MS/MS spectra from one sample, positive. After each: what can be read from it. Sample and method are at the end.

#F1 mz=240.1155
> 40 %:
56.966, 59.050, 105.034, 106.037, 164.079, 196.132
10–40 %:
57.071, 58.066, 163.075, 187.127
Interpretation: Ion formula probably C13H19ClNO+. This scan alone may not settle the call. tR 6.3 min.

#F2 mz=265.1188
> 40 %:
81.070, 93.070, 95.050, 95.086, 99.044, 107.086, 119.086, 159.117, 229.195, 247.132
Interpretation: Composition C13H17N2O4+; not identified further. This scan alone may not settle the call. Estimated probability 0.94. tR 6.3 min.
Assigned peaks: 81.070 C6H9+ | 93.070 C7H9+ | 95.050 C6H7O+ | 95.086 C7H11+ | 99.044 C5H7O2+ | 107.086 C8H11+ | 119.086 C9H11+ | 159.117 C12H15+

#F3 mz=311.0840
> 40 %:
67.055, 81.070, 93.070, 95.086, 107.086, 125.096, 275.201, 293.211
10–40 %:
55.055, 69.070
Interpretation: By mass alone: 107.086 C8H11+, 95.086 C7H11+, 93.070 C7H9+, 81.070 C6H9+, 69.070 C5H9+, 67.055 C5H7+, 55.055 C4H7+. Formula: undetermined. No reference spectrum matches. tR 6.3 min.

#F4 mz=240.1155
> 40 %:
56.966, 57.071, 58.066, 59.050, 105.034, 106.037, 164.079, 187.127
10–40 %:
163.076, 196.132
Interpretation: Ion formula probably C13H19ClNO+. This scan alone may not settle the call. Estimated probability 0.73. tR 6.3 min.
Structure candidates for C13H18ClNO [M+H]+, most likely first: N-(6-chlorohexyl)benzamide, O=C(NCCCCCCCl)c1ccccc1 0.21 | N-butyl-N-(2-chloroethyl)benzamide, CCCCN(CCCl)C(=O)c1ccccc1 0.06 | something else 0.73
Assigned peaks: 57.071 C4H9+ | 58.066 C3H8N+ | 59.050 C3H7O+ | 105.034 C7H5O+

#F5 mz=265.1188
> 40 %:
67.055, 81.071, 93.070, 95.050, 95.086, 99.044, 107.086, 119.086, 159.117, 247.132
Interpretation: Composition C13H17N2O4+; not identified further. This scan alone may not settle the call. Estimated probability 0.94. tR 6.3 min.
Assigned peaks: 67.055 C5H7+ | 81.071 C6H9+ | 93.070 C7H9+ | 95.050 C6H7O+ | 95.086 C7H11+ | 99.044 C5H7O2+ | 107.086 C8H11+ | 119.086 C9H11+ | 159.117 C12H15+

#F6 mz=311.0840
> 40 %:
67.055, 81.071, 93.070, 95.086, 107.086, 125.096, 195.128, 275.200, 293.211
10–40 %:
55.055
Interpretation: By mass alone: 107.086 C8H11+, 95.086 C7H11+, 93.070 C7H9+, 81.071 C6H9+, 67.055 C5H7+, 55.055 C4H7+. Formula: undetermined. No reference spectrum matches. tR 6.3 min.

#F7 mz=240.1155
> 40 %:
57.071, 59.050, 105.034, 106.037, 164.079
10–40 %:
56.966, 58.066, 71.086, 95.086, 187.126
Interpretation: C13H19ClNO+; most likely C13H18ClNO as [M+H]+. No structure assigned. This scan alone may not settle the call. Estimated probability 0.72. tR 6.3 min.
Structure candidates for C13H18ClNO [M+H]+, most likely first: N-(6-chlorohexyl)benzamide, O=C(NCCCCCCCl)c1ccccc1 0.24 | N-butyl-N-(2-chloroethyl)benzamide, CCCCN(CCCl)C(=O)c1ccccc1 0.07 | something else 0.69
Assigned peaks: 57.071 C4H9+ | 58.066 C3H8N+ | 59.050 C3H7O+ | 71.086 C5H11+ | 95.086 C7H11+ | 105.034 C7H5O+

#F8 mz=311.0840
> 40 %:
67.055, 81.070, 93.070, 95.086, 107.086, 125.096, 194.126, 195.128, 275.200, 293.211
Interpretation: By mass alone: 107.086 C8H11+, 95.086 C7H11+, 93.070 C7H9+, 81.070 C6H9+, 67.055 C5H7+. Formula: undetermined. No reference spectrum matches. tR 6.3 min.

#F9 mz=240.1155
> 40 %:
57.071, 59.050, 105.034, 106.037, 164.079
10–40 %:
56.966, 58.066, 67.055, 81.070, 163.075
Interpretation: C13H19ClNO+; most likely C13H18ClNO as [M+H]+. No structure assigned. This scan alone may not settle the call. Estimated probability 0.70. tR 6.3 min.
Structure candidates for C13H18ClNO [M+H]+, most likely first: N-(6-chlorohexyl)benzamide, O=C(NCCCCCCCl)c1ccccc1 0.21 | N-butyl-N-(2-chloroethyl)benzamide, CCCCN(CCCl)C(=O)c1ccccc1 0.06 | something else 0.73
Assigned peaks: 57.071 C4H9+ | 58.066 C3H8N+ | 59.050 C3H7O+ | 67.055 C5H7+ | 81.070 C6H9+ | 105.034 C7H5O+

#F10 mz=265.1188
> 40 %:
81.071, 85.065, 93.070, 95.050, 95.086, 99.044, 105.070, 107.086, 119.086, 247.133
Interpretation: Composition C13H17N2O4+; not identified further. This scan alone may not settle the call. Estimated probability 0.94. tR 6.3 min.
Assigned peaks: 81.071 C6H9+ | 85.065 C5H9O+ | 93.070 C7H9+ | 95.050 C6H7O+ | 95.086 C7H11+ | 99.044 C5H7O2+ | 105.070 C8H9+ | 107.086 C8H11+ | 119.086 C9H11+

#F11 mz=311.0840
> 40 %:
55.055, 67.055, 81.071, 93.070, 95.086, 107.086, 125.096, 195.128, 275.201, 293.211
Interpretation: By mass alone: 107.086 C8H11+, 95.086 C7H11+, 93.070 C7H9+, 81.071 C6H9+, 67.055 C5H7+, 55.055 C4H7+. Formula: undetermined. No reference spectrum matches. tR 6.3 min.

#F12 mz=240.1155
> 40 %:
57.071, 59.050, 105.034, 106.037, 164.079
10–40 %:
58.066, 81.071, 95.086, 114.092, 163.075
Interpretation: C13H19ClNO+; most likely C13H18ClNO as [M+H]+. No structure assigned. This scan alone may not settle the call. Estimated probability 0.71. tR 6.3 min.
Structure candidates for C13H18ClNO [M+H]+, most likely first: N-(6-chlorohexyl)benzamide, O=C(NCCCCCCCl)c1ccccc1 0.21 | N-butyl-N-(2-chloroethyl)benzamide, CCCCN(CCCl)C(=O)c1ccccc1 0.06 | something else 0.73
Assigned peaks: 57.071 C4H9+ | 58.066 C3H8N+ | 59.050 C3H7O+ | 81.071 C6H9+ | 95.086 C7H11+ | 105.034 C7H5O+ | 114.092 C6H12NO+

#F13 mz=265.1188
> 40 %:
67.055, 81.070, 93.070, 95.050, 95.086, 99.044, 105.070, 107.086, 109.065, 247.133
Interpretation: Composition C13H17N2O4+; not identified further. This scan alone may not settle the call. Estimated probability 0.94. tR 6.3 min.
Assigned peaks: 67.055 C5H7+ | 81.070 C6H9+ | 93.070 C7H9+ | 95.050 C6H7O+ | 95.086 C7H11+ | 99.044 C5H7O2+ | 105.070 C8H9+ | 107.086 C8H11+ | 109.065 C7H9O+

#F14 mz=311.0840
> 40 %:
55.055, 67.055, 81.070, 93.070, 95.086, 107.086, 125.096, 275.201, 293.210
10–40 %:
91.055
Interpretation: By mass alone: 107.086 C8H11+, 95.086 C7H11+, 93.070 C7H9+, 91.055 C7H7+, 81.070 C6H9+, 67.055 C5H7+, 55.055 C4H7+. Formula: undetermined. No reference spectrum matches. tR 6.3 min.

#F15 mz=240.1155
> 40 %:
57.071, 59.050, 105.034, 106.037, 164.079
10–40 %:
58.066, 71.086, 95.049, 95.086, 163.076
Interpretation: C13H19ClNO+; most likely C13H18ClNO as [M+H]+. No structure assigned. This scan alone may not settle the call. Estimated probability 0.72. tR 6.3 min.
Structure candidates for C13H18ClNO [M+H]+, most likely first: N-(6-chlorohexyl)benzamide, O=C(NCCCCCCCl)c1ccccc1 0.24 | N-butyl-N-(2-chloroethyl)benzamide, CCCCN(CCCl)C(=O)c1ccccc1 0.07 | something else 0.69
Assigned peaks: 57.071 C4H9+ | 58.066 C3H8N+ | 59.050 C3H7O+ | 71.086 C5H11+ | 95.049 C6H7O+ | 95.086 C7H11+ | 105.034 C7H5O+

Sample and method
Source given for the study: chemicals
Acquired on: Q Exactive Plus
Study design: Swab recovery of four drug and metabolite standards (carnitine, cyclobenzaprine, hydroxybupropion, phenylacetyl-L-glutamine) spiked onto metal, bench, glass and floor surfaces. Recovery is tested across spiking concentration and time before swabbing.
Sample metadata: material: carnitine; setting: Bench surface; time: 10080 min; dose: 1 uM
Data set: Swabbing Project Massive Documents data
